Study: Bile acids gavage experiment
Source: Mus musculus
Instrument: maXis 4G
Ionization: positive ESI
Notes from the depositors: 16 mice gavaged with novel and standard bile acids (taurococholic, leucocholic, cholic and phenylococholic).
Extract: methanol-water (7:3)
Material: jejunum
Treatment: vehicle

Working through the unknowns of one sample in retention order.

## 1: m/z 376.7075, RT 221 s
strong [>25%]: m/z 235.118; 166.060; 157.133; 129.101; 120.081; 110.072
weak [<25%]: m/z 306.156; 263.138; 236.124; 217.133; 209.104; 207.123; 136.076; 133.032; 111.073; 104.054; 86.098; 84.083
Low-mass fragments fit 136.076 C8H10NO+, 120.081 C8H10N+.

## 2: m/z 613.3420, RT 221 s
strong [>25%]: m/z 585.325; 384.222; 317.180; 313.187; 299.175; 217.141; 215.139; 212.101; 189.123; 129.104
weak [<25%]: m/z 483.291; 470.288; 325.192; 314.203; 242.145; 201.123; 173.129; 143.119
Unknown.

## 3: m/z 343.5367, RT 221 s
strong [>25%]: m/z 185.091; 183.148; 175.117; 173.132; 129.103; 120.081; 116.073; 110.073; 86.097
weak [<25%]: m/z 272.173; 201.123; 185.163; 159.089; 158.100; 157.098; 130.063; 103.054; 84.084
Low-mass fragments fit 120.081 C8H10N+, 103.054 C8H7+.
